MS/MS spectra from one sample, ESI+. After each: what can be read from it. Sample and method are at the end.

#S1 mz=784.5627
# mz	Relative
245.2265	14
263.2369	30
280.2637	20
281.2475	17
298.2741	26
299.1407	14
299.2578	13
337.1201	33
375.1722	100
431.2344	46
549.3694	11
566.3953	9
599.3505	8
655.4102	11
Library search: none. Formula: undetermined. Retention 963 s.

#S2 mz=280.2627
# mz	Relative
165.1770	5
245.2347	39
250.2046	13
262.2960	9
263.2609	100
Best ion formula, uncertain: C18H34NO+. Estimated probability 0.84. Retention 1050 s.

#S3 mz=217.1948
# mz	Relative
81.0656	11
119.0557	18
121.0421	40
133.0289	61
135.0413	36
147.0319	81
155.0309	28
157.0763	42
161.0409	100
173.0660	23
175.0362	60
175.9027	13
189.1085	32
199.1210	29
Composition C16H25+; not identified further. This scan alone may not settle the call. Much of the strong signal is not assigned to this ion. Retention 1023 s.

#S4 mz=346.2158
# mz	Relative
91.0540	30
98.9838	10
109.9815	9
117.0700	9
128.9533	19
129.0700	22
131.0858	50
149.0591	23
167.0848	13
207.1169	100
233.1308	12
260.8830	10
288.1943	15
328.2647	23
Best ion formula, uncertain: C24H28NO+. This scan alone may not settle the call. Estimated probability 0.72. Retention 1016 s.
Peak formulas, by exact mass: 207.1169 = C16H15+ (loss of C8H13NO) | 167.0848 = C13H11+ (loss of C11H17NO) | 131.0858 = C10H11+ | 129.0700 = C10H9+ | 117.0700 = C9H9+ | 91.0540 = C7H7+

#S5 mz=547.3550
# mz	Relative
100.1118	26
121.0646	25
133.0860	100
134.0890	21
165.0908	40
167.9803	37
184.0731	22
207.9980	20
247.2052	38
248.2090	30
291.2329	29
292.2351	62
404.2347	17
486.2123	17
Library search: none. Formula: undetermined. Fragments with one fitting formula: 133.0860 C6H13O3+, 121.0646 C8H9O+, 100.1118 C6H14N+. Commonly read as 133.0860 (polyethylene glycol unit), though other structures fit. Retention 945 s.

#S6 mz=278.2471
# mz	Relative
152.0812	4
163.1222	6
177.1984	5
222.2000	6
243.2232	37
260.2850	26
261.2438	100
Best ion formula, uncertain: C18H32NO+. This scan alone may not settle the call. Retention 1064 s.

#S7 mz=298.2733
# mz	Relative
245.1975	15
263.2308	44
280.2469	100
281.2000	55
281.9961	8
Composition C18H36NO2+; not identified further. This scan alone may not settle the call. Much of the strong signal is not assigned to this ion. Retention 995 s.

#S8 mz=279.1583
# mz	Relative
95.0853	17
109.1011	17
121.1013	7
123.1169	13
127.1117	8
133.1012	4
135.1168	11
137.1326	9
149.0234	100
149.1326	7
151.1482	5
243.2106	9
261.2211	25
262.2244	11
Likely formula C16H22O4 ([M+H]+, ion C16H23O4+). Class: Benzene and substituted derivatives. Estimated probability 0.95. Retention 851 s.
Possible structures for C16H22O4 [M+H]+ (probability): Dibutyl phthalate, CCCCOC(=O)c1ccccc1C(=O)OCCCC: 0.30 | Diisobutyl phthalate, CC(C)COC(=O)c1ccccc1C(=O)OCC(C)C: 0.10 | MEHP, CCCCC(CC)COC(=O)c1ccccc1C(=O)O: 0.04 | something else: 0.56
Peak formulas, by exact mass: 151.1482 = C11H19+ (loss of C5H4O4) | 149.1326 = C11H17+ (loss of C5H6O4) | 149.0234 = C8H5O3+ (loss of C8H18O) | 137.1326 = C10H17+ (loss of C6H6O4) | 135.1168 = C10H15+ (loss of C6H8O4) | 133.1012 = C10H13+ (loss of C6H10O4) | 127.1117 = C8H15O+ (loss of C8H8O3) | 123.1169 = C9H15+ (loss of C7H8O4) | 121.1013 = C9H13+ (loss of C7H10O4) | 109.1011 = C8H13+ (loss of C8H10O4) | 95.0853 = C7H11+ (loss of C9H12O4)

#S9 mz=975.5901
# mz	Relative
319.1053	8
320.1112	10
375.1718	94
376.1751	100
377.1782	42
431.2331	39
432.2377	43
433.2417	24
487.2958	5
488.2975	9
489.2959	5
Best ion formula, uncertain: C58H87O8P2+. What was isolated is the M+2 isotope of that ion. Estimated probability 0.79. Retention 956 s.

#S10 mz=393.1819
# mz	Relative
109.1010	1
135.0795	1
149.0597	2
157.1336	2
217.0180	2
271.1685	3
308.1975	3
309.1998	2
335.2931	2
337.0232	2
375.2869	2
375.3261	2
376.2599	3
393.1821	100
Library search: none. Formula: undetermined. Fragments with one fitting formula: 157.1336 C8H17N2O+, 109.1010 C8H13+. Retention 1108 s.

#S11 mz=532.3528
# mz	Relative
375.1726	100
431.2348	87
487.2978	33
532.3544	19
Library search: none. Ranked ion formulas (unconfirmed): C31H51NO4P+, score 0.29. Precursor loses C2H7N to 487.2978. Retention 948 s.

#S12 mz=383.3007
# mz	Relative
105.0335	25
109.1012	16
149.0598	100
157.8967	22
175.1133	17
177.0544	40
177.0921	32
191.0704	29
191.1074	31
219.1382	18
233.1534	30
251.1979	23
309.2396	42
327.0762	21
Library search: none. Formula: undetermined. Fragments with one fitting formula: 109.1012 C8H13+. Retention 925 s.

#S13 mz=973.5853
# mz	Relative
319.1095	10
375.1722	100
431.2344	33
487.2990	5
Best ion formula, uncertain: C58H87O8P2+. Estimated probability 0.83. Retention 951 s.
Possible structures for C29H43O4P [2M+H]+ (probability): CC(C)(C)c1cc2c(c(C(C)(C)C)c1)OP(=O)(O)Oc1c(cc(C(C)(C)C)cc1C(C)(C)C)C2: 0.30 | something else: 0.70
Peak formulas, by exact mass: 431.2344 = C25H36O4P+ | 375.1722 = C21H28O4P+ | 319.1095 = C17H20O4P+

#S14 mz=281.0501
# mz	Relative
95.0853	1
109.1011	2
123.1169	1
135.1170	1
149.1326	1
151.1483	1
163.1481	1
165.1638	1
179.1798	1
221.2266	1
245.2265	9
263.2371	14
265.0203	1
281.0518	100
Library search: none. Formula: undetermined. Retention 914 s.

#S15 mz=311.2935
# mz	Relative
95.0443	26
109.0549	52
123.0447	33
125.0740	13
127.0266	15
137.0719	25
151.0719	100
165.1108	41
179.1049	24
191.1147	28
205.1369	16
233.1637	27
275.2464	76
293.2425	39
Best ion formula, uncertain: C20H39O2+. Much of the strong signal is not assigned to this ion. Retention 1102 s.

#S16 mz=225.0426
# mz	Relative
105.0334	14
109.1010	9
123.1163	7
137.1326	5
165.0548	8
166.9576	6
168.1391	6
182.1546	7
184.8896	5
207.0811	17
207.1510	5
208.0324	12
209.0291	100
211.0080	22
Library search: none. Formula: undetermined. Retention 997 s.

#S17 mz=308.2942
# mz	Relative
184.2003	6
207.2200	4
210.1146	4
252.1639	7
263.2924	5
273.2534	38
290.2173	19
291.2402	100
Composition C20H38NO+; not identified further. This scan alone may not settle the call. Much of the strong signal is not assigned to this ion. Retention 1035 s.

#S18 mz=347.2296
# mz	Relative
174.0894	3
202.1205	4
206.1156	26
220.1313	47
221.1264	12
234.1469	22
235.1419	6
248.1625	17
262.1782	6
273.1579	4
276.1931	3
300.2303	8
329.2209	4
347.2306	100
Best ion formula, uncertain: C18H32N2NaO3+. Estimated probability 0.56. Retention 869 s.
Peak formulas, by exact mass: 347.2306 = C18H32N2NaO3+ precursor | 329.2209 = C18H30N2NaO2+ (loss of H2O) | 276.1931 = C15H27NNaO2+ (loss of C3H5NO) | 273.1579 = C14H22N2NaO2+ (loss of C4H10O) | 262.1782 = C14H25NNaO2+ (loss of C4H7NO) | 248.1625 = C13H23NNaO2+ (loss of C5H9NO) | 235.1419 = C11H20N2NaO2+ (loss of C7H12O) | 234.1469 = C12H21NNaO2+ (loss of C6H11NO) | 221.1264 = C10H18N2NaO2+ (loss of C8H14O) | 220.1313 = C11H19NNaO2+ (loss of C7H13NO) | 206.1156 = C10H17NNaO2+ (loss of C8H15NO) | 202.1205 = C11H17NNaO+ (loss of C7H15NO2) | 174.0894 = C9H13NNaO+ (loss of C9H19NO2)

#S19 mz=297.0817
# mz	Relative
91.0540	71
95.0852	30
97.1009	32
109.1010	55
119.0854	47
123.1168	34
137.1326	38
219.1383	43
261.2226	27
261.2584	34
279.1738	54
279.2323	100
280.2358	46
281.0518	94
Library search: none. Formula: undetermined. Fragments with one fitting formula: 95.0852 C7H11+, 91.0540 C7H7+. Commonly read as 91.0540 (benzyl or tropylium), though other structures fit. Retention 996 s.

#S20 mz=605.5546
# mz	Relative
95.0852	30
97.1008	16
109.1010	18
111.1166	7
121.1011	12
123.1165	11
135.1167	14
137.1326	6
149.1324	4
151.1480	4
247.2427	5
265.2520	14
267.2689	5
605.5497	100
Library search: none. Formula: undetermined. Fragments with one fitting formula: 151.1480 C11H19+, 149.1324 C11H17+, 137.1326 C10H17+, 135.1167 C10H15+, 123.1165 C9H15+, 121.1011 C9H13+, 111.1166 C8H15+, 109.1010 C8H13+, 97.1008 C7H13+, 95.0852 C7H11+. Retention 840 s.

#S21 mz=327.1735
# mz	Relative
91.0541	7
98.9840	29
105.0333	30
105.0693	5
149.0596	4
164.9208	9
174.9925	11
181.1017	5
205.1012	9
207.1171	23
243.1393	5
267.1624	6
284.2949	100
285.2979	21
Best ion formula, uncertain: C24H23O+. Retention 1042 s.

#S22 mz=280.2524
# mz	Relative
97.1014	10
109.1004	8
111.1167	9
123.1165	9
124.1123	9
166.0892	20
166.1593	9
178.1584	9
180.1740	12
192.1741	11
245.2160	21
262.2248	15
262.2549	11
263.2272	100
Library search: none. Formula: undetermined. Precursor loses NH3 to 263.2272, H2O + NH3 to 245.2160. Retention 1111 s.

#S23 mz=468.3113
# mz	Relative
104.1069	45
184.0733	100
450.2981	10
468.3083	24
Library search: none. Ranked ion formulas (unconfirmed): C26H46NO4S+, score 0.72. If right, neutral C26H45NO4S, [M+H]+. Fragments with one fitting formula: 104.1069 C5H14NO+. Commonly read as 104.1069 (choline), though other structures fit. Retention 838 s.

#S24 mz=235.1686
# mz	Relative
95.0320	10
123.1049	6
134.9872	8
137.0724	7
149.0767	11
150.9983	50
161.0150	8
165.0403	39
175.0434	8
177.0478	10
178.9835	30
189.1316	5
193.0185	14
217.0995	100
Composition C15H23O2+; not identified further. This scan alone may not settle the call. Much of the strong signal is not assigned to this ion. Retention 882 s.

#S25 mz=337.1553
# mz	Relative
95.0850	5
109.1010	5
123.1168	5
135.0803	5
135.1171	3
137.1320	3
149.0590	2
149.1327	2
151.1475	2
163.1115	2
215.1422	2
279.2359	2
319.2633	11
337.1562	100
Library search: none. Formula: undetermined. Fragments with one fitting formula: 151.1475 C11H19+, 149.1327 C11H17+, 137.1320 C10H17+, 135.1171 C10H15+, 135.0803 C9H11O+, 123.1168 C9H15+, 109.1010 C8H13+, 95.0850 C7H11+. Retention 1020 s.

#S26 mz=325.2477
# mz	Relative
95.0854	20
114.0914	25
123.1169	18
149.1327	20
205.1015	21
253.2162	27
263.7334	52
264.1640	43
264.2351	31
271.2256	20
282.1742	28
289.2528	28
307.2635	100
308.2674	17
Best ion formula, uncertain: C18H33N2O3+. This scan alone may not settle the call. Retention 889 s.

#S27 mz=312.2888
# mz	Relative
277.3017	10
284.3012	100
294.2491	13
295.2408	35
Composition C19H38NO2+; not identified further. Much of the strong signal is not assigned to this ion. Retention 1042 s.

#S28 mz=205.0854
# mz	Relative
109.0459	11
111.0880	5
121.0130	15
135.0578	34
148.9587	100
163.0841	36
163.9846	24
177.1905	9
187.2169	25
Composition C12H13O3+; not identified further. This scan alone may not settle the call. Much of the strong signal is not assigned to this ion. Retention 859 s.

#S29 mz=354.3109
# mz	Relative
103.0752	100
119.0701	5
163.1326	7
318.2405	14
Likely siloxane background ion. This scan alone may not settle the call. Estimated probability 0.93. Retention 899 s.

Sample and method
Sample origin: Homo sapiens
Acquired on: LTQ Orbitrap Velos
Sample metadata: method: lipidomics, positive mode; material: Calu-3 2B4 cells; treatment: MERS-CoV delta35 mutant infection; time: 18 hours
Dataset: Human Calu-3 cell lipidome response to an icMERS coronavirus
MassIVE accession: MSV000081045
